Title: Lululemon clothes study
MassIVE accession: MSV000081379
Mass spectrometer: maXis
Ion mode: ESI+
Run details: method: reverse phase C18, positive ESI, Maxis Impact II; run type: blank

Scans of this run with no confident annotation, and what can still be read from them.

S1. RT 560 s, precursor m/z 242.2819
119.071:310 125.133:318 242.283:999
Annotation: Best ion formula, uncertain: C16H36N+. A better scan would help confirm this. (p = 0.85).
Annotated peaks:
  125.133 C9H17+
  242.283 C16H36N+ precursor

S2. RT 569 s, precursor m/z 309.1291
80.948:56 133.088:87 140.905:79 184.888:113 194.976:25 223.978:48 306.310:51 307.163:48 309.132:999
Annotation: Best ion formula, uncertain: C14H22NaO6+. Another ion of the same compound would help confirm this.

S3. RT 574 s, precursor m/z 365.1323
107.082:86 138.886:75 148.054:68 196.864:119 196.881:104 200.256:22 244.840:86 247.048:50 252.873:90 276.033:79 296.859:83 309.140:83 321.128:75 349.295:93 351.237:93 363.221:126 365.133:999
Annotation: Best ion formula, uncertain: C20H22NaO5+. Another ion of the same compound would help confirm this.

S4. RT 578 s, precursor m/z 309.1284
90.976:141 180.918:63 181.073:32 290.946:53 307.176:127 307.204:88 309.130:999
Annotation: Best ion formula, uncertain: C14H22NaO6+. Another ion of the same compound would help confirm this.

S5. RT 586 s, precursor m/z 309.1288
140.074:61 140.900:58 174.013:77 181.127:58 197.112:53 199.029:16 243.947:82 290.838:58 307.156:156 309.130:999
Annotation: Composition C14H22NaO6+; not identified further. Another ion of the same compound would help confirm this.

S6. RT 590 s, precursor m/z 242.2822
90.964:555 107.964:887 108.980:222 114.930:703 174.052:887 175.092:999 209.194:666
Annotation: Best ion formula, uncertain: C16H36N+. A better scan would help confirm this.

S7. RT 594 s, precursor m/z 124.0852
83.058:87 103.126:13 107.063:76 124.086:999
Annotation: Composition C6H10N3+; not identified further. A better scan would help confirm this.
